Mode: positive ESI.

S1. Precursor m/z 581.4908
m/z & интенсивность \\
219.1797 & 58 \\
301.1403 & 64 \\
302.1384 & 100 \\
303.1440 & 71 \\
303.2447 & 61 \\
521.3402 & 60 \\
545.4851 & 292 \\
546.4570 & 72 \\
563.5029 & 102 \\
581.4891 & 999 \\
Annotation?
Mass differences fit H2O + NH3 to 546.4570. No confident formula. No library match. Eluted at 3.2 min.

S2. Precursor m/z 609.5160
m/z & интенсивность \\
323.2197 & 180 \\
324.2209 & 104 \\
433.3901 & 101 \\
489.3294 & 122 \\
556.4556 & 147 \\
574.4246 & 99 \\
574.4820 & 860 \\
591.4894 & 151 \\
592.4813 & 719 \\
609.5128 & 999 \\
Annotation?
Mass differences fit H2O + NH3 to 574.4820. Ranked ion formulas (unconfirmed): C36H69N2O5+, score 0.16. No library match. Eluted at 3.2 min.

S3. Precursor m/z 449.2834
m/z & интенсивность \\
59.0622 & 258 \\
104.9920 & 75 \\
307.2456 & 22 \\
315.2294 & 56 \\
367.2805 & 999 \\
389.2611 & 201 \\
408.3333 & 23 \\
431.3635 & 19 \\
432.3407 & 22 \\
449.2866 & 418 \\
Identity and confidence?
Ranked ion formulas (unconfirmed): C21H41N2O8+, score 0.19. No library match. Eluted at 3.2 min.

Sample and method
Organism: Homo sapiens
Treatment: subcutaneous leptin
Method: positive mode QTOF
Material: serum
Time: baseline
Clinical group: fatty liver disease (NAFLD)
Dataset: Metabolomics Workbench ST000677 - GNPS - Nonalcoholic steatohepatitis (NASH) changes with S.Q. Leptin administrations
Keywords: Metabolomics Workbench, ST000677, MS analysis
Repository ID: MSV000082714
